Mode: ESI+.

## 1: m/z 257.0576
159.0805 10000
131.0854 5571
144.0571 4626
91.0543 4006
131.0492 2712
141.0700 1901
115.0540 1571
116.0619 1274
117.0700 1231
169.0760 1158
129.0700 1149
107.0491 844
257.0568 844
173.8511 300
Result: Best ion formula, uncertain: C11H14O5P+. Retention time: 319 s.
Peaks: m/z 257.0568 C11H14O5P+ (precursor); m/z 159.0805 C11H11O+ (loss of H3PO4); m/z 144.0571 C10H8O+•; m/z 141.0700 C11H9+ (loss of H5O5P); m/z 131.0854 C10H11+ (loss of CH3O5P); m/z 131.0492 C9H7O+ (loss of C2H7O4P); m/z 129.0700 C10H9+ (loss of CH5O5P); m/z 117.0700 C9H9+ (loss of C2H5O5P); m/z 116.0619 C9H8+•; m/z 115.0540 C9H7+ (loss of C2H7O5P); m/z 107.0491 C7H7O+ (loss of C4H7O4P); m/z 91.0543 C7H7+ (loss of C4H7O5P)

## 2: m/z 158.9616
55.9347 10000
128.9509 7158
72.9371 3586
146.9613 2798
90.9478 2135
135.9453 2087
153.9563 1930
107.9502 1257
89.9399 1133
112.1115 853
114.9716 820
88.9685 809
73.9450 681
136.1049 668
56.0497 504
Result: Reads as inorganic or metal-containing ion. Retention time: 312 s.

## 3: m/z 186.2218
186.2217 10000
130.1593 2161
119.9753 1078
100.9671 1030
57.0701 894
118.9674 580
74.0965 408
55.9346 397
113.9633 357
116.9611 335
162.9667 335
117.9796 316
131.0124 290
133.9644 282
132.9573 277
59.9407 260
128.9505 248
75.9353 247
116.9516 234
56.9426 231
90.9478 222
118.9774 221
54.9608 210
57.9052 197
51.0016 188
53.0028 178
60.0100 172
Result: The ion is C12H28N+. Retention time: 278 s.

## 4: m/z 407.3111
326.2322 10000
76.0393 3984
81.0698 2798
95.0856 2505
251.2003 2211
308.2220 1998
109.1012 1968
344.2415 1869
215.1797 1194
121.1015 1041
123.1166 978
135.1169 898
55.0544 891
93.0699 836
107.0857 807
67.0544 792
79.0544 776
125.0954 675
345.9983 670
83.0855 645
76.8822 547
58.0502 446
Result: Best ion formula, uncertain: C20H43N2O6+. Retention time: 278 s.
Ranked candidates for C20H39NO6 [M+NH4]+: O=C(O)CCCNC(=O)CCCCCCCC(O)C(O)CCCCCCO (in silico): 0.09; O=C(O)CNC(=O)CCCCCCCC(O)C(O)CCCCCCCCO (in silico): 0.04; not listed: 0.87
Peaks: m/z 326.2322 C18H32NO4+ (loss of C2H11NO2); m/z 308.2220 C18H30NO3+ (loss of C2H13NO3); m/z 215.1797 C16H23+ (loss of C4H20N2O6); m/z 135.1169 C10H15+; m/z 125.0954 C8H13O+; m/z 123.1166 C9H15+; m/z 121.1015 C9H13+; m/z 109.1012 C8H13+; m/z 107.0857 C8H11+; m/z 95.0856 C7H11+; m/z 93.0699 C7H9+; m/z 83.0855 C6H11+; m/z 81.0698 C6H9+; m/z 79.0544 C6H7+; m/z 76.0393 C2H6NO2+; m/z 67.0544 C5H7+; m/z 55.0544 C4H7+

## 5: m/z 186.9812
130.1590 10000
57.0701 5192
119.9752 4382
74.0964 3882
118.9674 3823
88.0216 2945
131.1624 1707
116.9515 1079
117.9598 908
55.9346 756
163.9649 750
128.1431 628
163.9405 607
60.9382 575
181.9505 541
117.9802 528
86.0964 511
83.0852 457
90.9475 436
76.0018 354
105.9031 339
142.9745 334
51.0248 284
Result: Reads as inorganic or metal-containing ion. This scan alone may not settle the call. Retention time: 311 s.

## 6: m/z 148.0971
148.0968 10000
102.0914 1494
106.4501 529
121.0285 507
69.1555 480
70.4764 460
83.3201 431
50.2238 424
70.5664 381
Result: The ion is C6H14NO3+. Retention time: 294 s.

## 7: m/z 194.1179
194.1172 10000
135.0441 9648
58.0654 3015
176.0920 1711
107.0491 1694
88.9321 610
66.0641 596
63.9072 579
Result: Tentatively (4-carboxyphenyl)methyl-trimethylazanium, C[N+](C)(C)Cc1ccc(C(=O)O)cc1 (C11H16NO2, [M]+). Retention time: 311 s.
Ranked candidates for C11H16NO2 [M]+: (4-carboxyphenyl)methyl-trimethylazanium, C[N+](C)(C)Cc1ccc(C(=O)O)cc1: 0.56; (3-carboxyphenyl)methyl-trimethylazanium, C[N+](C)(C)Cc1cccc(C(=O)O)c1: 0.06; not listed: 0.38
Peaks: m/z 194.1172 C11H16NO2+ (precursor); m/z 135.0441 C8H7O2+ (loss of C3H9N); m/z 107.0491 C7H7O+ (loss of C4H9NO); m/z 58.0654 C3H8N+ (loss of C8H8O2)

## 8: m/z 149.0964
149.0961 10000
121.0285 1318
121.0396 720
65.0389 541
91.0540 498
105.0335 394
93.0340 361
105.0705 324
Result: The ion is C10H13O+. Retention time: 304 s.
Ranked candidates: 4-butoxyphenol, CCCCOc1ccc(O)cc1 as [M+H-H2O]+: 0.12; Cuminaldehyde, CC(C)c1ccc(C=O)cc1 as [M+H]+: 0.04; not listed: 0.84
Peaks: m/z 149.0961 C10H13O+ (precursor); m/z 105.0705 C8H9+ (loss of C2H4O); m/z 105.0335 C7H5O+ (loss of C3H8); m/z 93.0340 C6H5O+ (loss of C4H8); m/z 91.0540 C7H7+ (loss of C3H6O); m/z 65.0389 C5H5+ (loss of C5H8O)

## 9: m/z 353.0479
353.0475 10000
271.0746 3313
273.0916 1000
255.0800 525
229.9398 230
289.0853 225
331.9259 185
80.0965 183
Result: Best ion formula, uncertain: C19H13O5S+. Retention time: 273 s.
Ranked candidates for C19H12O5S [M+H]+: 2-(3-oxoxanthen-9-yl)benzenesulfonic acid, O=c1ccc2c(-c3ccccc3S(=O)(=O)O)c3ccccc3oc-2c1: 0.13; O=S1(=O)OC2(c3ccccc3Oc3cc(O)ccc32)c2ccccc21 (in silico): 0.11; not listed: 0.76
Peaks: m/z 353.0475 C19H13O5S+ (precursor); m/z 289.0853 C19H13O3+ (loss of O2S); m/z 273.0916 C19H13O2+ (loss of SO3); m/z 271.0746 C19H11O2+ (loss of H2O3S); m/z 255.0800 C19H11O+ (loss of H2O4S)

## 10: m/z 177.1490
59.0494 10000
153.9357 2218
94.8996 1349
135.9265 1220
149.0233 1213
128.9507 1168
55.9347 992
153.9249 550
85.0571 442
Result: Best ion formula, uncertain: C9H21O3+. Retention time: 303 s.
Peaks: m/z 59.0494 C3H7O+ (loss of C6H14O2)

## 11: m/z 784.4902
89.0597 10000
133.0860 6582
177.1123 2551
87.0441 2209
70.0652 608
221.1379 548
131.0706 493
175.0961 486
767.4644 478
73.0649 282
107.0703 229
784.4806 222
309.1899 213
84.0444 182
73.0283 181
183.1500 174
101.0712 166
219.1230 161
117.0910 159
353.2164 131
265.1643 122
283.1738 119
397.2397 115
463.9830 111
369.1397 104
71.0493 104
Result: Likely HO-PEG17-OH, OCCOCCOCCOCCOCCOCCOCCOCCOCCOCCOCCOCCOCCOCCOCCOCCOCCO (C34H70O18, [M+NH4]+). Retention time: 275 s.
Ranked candidates for C34H70O18 [M+NH4]+: HO-PEG17-OH, OCCOCCOCCOCCOCCOCCOCCOCCOCCOCCOCCOCCOCCOCCOCCOCCOCCO: 0.87; not listed: 0.13
Peaks: m/z 767.4644 C34H71O18+ (loss of NH3); m/z 221.1379 C10H21O5+ from *CCOCCOCCOCCOCCO; m/z 177.1123 C8H17O4+ from *CCOCCOCCOCCO; m/z 175.0961 C8H15O4+; m/z 133.0860 C6H13O3+ from *CCOCCOCCO; m/z 131.0706 C6H11O3+; m/z 89.0597 C4H9O2+ from *CCOCCO; m/z 87.0441 C4H7O2+

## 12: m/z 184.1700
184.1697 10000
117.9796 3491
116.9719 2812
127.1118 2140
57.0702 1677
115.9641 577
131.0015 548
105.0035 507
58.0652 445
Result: The ion is C11H22NO+. Retention time: 285 s.

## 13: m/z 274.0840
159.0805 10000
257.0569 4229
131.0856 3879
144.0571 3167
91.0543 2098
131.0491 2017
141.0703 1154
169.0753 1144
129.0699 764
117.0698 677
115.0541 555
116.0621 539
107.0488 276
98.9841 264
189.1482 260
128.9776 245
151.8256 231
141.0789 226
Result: Best ion formula, uncertain: C11H17NO5P+. Retention time: 319 s.
Peaks: m/z 257.0569 C11H14O5P+ (loss of NH3); m/z 141.0703 C11H9+ (loss of H8NO5P); m/z 131.0856 C10H11+ (loss of CH6NO5P); m/z 131.0491 C9H7O+ (loss of C2H10NO4P); m/z 129.0699 C10H9+ (loss of CH8NO5P); m/z 117.0698 C9H9+ (loss of C2H8NO5P); m/z 115.0541 C9H7+ (loss of C2H10NO5P); m/z 91.0543 C7H7+ (loss of C4H10NO5P)

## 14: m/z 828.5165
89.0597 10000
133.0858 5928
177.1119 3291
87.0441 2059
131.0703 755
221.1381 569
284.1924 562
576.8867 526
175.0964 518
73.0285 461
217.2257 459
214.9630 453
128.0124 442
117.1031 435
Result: Tentatively OCCOCCOCCOCCOCCOCCOCCOCCOCCOCCOCCOCCOCCOCCOCCOCCOCCOCCO (C36H74O19, [M+NH4]+). Class: Organooxygen compounds. Retention time: 279 s.
Ranked candidates for C36H74O19 [M+NH4]+: OCCOCCOCCOCCOCCOCCOCCOCCOCCOCCOCCOCCOCCOCCOCCOCCOCCOCCO: 0.69; not listed: 0.31
Peaks: m/z 221.1381 C10H21O5+; m/z 177.1119 C8H17O4+; m/z 175.0964 C8H15O4+; m/z 133.0858 C6H13O3+; m/z 131.0703 C6H11O3+; m/z 89.0597 C4H9O2+; m/z 87.0441 C4H7O2+; m/z 73.0285 C3H5O2+

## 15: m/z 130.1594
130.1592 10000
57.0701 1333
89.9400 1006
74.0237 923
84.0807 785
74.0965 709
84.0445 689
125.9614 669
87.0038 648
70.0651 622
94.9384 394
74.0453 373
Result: The ion is C8H20N+. This scan alone may not settle the call. Retention time: 303 s.

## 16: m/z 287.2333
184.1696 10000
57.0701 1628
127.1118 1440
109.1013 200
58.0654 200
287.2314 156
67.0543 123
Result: Likely carboxymethyl-dimethyl-[3-(octanoylamino)propyl]azanium, CCCCCCCC(=O)NCCC[N+](C)(C)CC(=O)[O-] (C15H30N2O3, [M+H]+). Class: Carboxylic acids and derivatives. Retention time: 285 s.
Ranked candidates for C15H30N2O3 [M+H]+: carboxymethyl-dimethyl-[3-(octanoylamino)propyl]azanium, CCCCCCCC(=O)NCCC[N+](C)(C)CC(=O)[O-]: 0.72; not listed: 0.28
Peaks: m/z 287.2314 C15H31N2O3+ (precursor); m/z 184.1696 C11H22NO+ from *CCCNC(=O)CCCCCCC; m/z 127.1118 C8H15O+ from *C(=O)CCCCCCC; m/z 57.0701 C4H9+ from *CCCC

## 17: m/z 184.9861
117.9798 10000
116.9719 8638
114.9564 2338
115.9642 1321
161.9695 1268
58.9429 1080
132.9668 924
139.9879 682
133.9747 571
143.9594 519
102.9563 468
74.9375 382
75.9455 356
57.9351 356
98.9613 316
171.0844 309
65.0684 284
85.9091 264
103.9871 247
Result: Reads as inorganic or metal-containing ion. Retention time: 314 s.

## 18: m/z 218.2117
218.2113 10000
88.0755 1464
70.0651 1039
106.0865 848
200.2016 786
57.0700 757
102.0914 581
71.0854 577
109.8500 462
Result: Tentatively 2-[2-hydroxyethyl(octyl)amino]ethanol, CCCCCCCCN(CCO)CCO (C12H27NO2, [M+H]+). Class: Organonitrogen compounds. Retention time: 279 s.
Ranked candidates: 2-[2-hydroxyethyl(octyl)amino]ethanol, CCCCCCCCN(CCO)CCO as [M+H]+: 0.60; Dodecanoic acid, CCCCCCCCCCCC(=O)O as [M+NH4]+: 0.07; not listed: 0.33
Peaks: m/z 218.2113 C12H28NO2+ (precursor); m/z 200.2016 C12H26NO+ (loss of H2O); m/z 106.0865 C4H12NO2+ (loss of C8H16); m/z 102.0914 C5H12NO+ (loss of C7H16O); m/z 88.0755 C4H10NO+ (loss of C8H18O); m/z 71.0854 C5H11+ (loss of C7H17NO2); m/z 70.0651 C4H8N+ (loss of C8H20O2); m/z 57.0700 C4H9+ (loss of C8H19NO2)

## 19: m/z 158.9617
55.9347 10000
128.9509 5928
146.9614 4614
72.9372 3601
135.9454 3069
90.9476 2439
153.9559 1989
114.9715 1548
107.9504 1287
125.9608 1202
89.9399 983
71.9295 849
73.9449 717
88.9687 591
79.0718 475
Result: Reads as inorganic or metal-containing ion. Retention time: 284 s.

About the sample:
Organism or sample type: Homo sapiens
Mass spectrometer: Q Exactive
Treatment: after Trikafta
Clinical group: cystic fibrosis
Project: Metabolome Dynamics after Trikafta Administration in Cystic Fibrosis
